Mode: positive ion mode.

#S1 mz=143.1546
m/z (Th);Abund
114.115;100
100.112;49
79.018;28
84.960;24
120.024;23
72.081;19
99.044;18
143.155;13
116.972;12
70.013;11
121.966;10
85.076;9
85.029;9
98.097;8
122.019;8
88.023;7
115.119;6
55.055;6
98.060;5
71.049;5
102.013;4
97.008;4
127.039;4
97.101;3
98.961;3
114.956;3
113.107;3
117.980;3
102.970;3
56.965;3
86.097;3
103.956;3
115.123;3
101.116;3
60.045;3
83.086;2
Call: Ion C8H19N2+, likely [M+H]+ of C8H18N2; structure open. Estimated probability 0.85. RT = 3.0 min.
Fragment ions: 55.055 C4H7+ (loss of C4H12N2); 72.081 C4H10N+ (loss of C4H9N); 85.076 C4H9N2+ (loss of C4H10); 98.097 C6H12N+ (loss of C2H7N); 100.112 C6H14N+ (loss of C2H5N); 143.155 C8H19N2+ precursor

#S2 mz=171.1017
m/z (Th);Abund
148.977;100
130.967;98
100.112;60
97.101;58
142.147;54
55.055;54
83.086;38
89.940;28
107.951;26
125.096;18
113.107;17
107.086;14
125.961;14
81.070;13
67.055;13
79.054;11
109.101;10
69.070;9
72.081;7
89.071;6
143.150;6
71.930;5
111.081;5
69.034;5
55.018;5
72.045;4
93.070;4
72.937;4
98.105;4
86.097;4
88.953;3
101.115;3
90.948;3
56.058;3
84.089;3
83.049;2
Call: Ion C9H15O3+, likely [M+H]+ of C9H14O3; structure open. Some main peaks are unassigned, so the spectrum may be mixed. RT = 3.0 min

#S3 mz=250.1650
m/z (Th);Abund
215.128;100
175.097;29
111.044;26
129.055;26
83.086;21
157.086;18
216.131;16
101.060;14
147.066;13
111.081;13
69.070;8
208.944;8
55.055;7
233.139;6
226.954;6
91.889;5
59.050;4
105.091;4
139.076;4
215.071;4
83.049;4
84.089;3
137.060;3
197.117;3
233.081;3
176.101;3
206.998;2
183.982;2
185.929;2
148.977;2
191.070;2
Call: Tentatively neopentyl glycol adipate, CC(C)(CO)COC(=O)CCCCC(=O)O (C11H20O5, [M+NH4]+). Class: Hydroxy acids and derivatives. Estimated probability 0.61. RT = 3.0 min.
Fragment ions: 55.055 C4H7+; 59.050 C3H7O+; 69.070 C5H9+; 83.086 C6H11+; 101.060 C5H9O2+; 105.091 C5H13O2+; 111.044 C6H7O2+; 111.081 C7H11O+; 129.055 C6H9O3+; 147.066 C6H11O4+; 157.086 C8H13O3+ (loss of C3H11NO2); 175.097 C8H15O4+ (loss of C3H9NO); 215.128 C11H19O4+ (loss of H2O + NH3); 233.139 C11H21O5+ (loss of NH3)
Ranked candidates for C11H20O5 [M+NH4]+: neopentyl glycol adipate, CC(C)(CO)COC(=O)CCCCC(=O)O: 0.61; 6-(2-hydroxypentoxy)-6-oxohexanoic acid, CCCC(O)COC(=O)CCCCC(=O)O: 0.04; 6-(3-hydroxypentoxy)-6-oxohexanoic acid, CCC(O)CCOC(=O)CCCCC(=O)O: 0.04; 6-(5-hydroxypentoxy)-6-oxohexanoic acid, O=C(O)CCCCC(=O)OCCCCCO: 0.03; not listed: 0.28

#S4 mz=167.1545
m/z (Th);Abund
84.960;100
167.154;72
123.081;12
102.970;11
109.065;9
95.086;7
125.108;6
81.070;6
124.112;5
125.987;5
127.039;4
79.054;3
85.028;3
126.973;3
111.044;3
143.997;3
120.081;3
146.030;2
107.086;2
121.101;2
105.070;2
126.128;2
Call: Best ion formula, uncertain: C10H19N2+. This spectrum alone may not be enough to confirm it. Some main peaks are unassigned, so the spectrum may be mixed. RT = 3.0 min

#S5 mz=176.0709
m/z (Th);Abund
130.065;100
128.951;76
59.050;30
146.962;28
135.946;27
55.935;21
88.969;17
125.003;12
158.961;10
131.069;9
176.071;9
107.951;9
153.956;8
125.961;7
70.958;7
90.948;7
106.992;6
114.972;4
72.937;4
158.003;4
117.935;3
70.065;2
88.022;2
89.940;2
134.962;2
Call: Likely Indole-3-acetic acid, O=C(O)Cc1c[nH]c2ccccc12 (C10H9NO2, [M+H]+). Some main peaks are unassigned, so the spectrum may be mixed. RT = 3.1 min

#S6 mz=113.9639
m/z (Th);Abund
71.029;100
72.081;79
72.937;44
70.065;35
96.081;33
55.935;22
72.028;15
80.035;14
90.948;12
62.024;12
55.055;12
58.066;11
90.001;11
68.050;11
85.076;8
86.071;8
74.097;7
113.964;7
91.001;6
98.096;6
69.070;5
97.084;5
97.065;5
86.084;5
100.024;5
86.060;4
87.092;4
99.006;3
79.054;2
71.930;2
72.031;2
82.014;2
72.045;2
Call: Reads as iron adduct ion (FeC2H4NO+). This scan alone may not settle the call. Estimated probability 0.95. RT = 3.1 min

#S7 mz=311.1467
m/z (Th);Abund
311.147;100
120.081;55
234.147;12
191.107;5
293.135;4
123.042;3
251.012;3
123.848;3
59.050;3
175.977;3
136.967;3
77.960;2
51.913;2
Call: Fragments with one fitting formula: 120.081 C8H10N+, 59.050 C3H7O+. No formula scored well. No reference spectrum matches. RT = 3.1 min

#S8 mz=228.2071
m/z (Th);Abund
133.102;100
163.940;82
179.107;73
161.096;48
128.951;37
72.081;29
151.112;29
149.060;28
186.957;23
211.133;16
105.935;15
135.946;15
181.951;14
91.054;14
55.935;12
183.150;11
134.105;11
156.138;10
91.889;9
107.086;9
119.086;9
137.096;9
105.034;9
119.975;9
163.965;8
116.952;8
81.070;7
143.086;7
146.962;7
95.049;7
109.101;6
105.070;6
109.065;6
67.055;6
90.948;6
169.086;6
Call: Best ion formula, uncertain: C12H26N3O+. This scan alone may not settle the call. Some main peaks are unassigned, so the spectrum may be mixed. RT = 3.1 min

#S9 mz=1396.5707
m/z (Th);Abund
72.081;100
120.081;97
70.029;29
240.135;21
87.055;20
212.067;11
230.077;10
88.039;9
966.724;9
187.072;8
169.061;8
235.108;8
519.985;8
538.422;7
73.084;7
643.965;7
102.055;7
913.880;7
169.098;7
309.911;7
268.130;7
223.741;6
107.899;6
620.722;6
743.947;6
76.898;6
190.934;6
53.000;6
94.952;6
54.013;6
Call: Fragments with one fitting formula: 169.098 C8H13N2O2+, 169.061 C7H9N2O3+, 120.081 C8H10N+, 102.055 C4H8NO2+, 88.039 C3H6NO2+, 87.055 C3H7N2O+, 72.081 C4H10N+, 70.029 C3H4NO+. No formula scored well. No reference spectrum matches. RT = 3.2 min

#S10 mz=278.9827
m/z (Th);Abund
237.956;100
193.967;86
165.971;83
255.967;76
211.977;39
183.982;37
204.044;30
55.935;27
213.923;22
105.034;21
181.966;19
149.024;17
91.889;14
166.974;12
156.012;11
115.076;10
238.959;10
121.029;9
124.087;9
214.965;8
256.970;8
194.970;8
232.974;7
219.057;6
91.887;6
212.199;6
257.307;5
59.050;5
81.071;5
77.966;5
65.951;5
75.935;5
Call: Likely inorganic or metal-containing ion. Estimated probability 0.80. RT = 3.2 min

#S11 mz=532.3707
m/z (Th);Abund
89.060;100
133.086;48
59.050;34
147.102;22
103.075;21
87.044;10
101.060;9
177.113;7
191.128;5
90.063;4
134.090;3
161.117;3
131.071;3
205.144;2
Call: Ion C24H54NO11+, likely [M+NH4]+ of C24H50O11; structure open. Class: Organooxygen compounds. Estimated probability 0.90. RT = 3.2 min.
Fragment ions: 59.050 C3H7O+; 87.044 C4H7O2+; 89.060 C4H9O2+; 101.060 C5H9O2+; 103.075 C5H11O2+; 133.086 C6H13O3+; 147.102 C7H15O3+; 177.113 C8H17O4+; 191.128 C9H19O4+
Ranked candidates for C24H50O11 [M+NH4]+: COCCOCCOCCOCCOCCOCCOCCOCCOCCOCCOC(C)C: 0.17; not listed: 0.83

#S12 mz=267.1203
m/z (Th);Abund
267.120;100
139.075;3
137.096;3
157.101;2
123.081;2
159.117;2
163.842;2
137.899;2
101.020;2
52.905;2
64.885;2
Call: Best ion formula, uncertain: C12H20NaO5+. This scan alone may not settle the call. RT = 3.2 min

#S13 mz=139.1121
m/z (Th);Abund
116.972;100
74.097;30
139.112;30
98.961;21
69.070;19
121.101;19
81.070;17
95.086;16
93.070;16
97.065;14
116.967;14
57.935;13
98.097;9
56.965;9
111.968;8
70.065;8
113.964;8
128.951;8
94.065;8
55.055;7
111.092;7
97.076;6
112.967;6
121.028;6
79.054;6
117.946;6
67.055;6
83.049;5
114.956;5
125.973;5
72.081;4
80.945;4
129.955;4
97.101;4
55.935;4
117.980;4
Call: Composition C9H15O+; not identified further. This scan alone may not settle the call. RT = 3.2 min

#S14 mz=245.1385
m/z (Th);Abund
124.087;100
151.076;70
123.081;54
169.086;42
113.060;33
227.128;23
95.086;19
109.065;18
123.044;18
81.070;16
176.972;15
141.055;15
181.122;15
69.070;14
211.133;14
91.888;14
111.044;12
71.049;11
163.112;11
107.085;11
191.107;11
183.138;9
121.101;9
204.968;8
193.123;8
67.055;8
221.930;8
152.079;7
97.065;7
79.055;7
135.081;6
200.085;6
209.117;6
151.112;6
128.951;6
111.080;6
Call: Best ion formula, uncertain: C12H21O5+. Estimated probability 0.86. RT = 3.2 min.
Fragment ions: 67.055 C5H7+; 69.070 C5H9+; 71.049 C4H7O+; 79.055 C6H7+; 81.070 C6H9+; 95.086 C7H11+; 97.065 C6H9O+; 107.085 C8H11+; 109.065 C7H9O+; 111.044 C6H7O2+; 111.080 C7H11O+; 113.060 C6H9O2+; 121.101 C9H13+; 123.044 C7H7O2+; 123.081 C8H11O+; 135.081 C9H11O+; 141.055 C7H9O3+; 151.076 C9H11O2+ (loss of C3H10O3); 151.112 C10H15O+ (loss of C2H6O4); 163.112 C11H15O+ (loss of CH6O4); 169.086 C9H13O3+ (loss of C3H8O2); 181.122 C11H17O2+ (loss of CH2O2 + H2O); 183.138 C11H19O2+ (loss of CH2O3); 191.107 C12H15O2+ (loss of 3 H2O); 209.117 C12H17O3+ (loss of 2 H2O); 227.128 C12H19O4+ (loss of H2O)

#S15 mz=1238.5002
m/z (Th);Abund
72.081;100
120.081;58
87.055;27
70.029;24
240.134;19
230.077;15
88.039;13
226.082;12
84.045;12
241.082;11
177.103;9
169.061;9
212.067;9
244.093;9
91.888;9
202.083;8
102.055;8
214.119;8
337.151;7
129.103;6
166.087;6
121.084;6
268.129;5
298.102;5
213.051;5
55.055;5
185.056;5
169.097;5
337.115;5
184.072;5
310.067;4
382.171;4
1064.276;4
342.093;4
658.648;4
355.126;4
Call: Fragments with one fitting formula: 169.061 C7H9N2O3+, 166.087 C9H12NO2+, 129.103 C6H13N2O+, 120.081 C8H10N+, 102.055 C4H8NO2+, 88.039 C3H6NO2+, 87.055 C3H7N2O+, 84.045 C4H6NO+, 72.081 C4H10N+, 70.029 C3H4NO+, 55.055 C4H7+. No formula scored well. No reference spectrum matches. RT = 3.2 min

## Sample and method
Species: Homo sapiens
Mass spectrometer: Q Exactive
Study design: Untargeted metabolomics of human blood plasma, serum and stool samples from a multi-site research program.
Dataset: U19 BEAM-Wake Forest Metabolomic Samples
Tags: Serum, Plasma, Fecal
MassIVE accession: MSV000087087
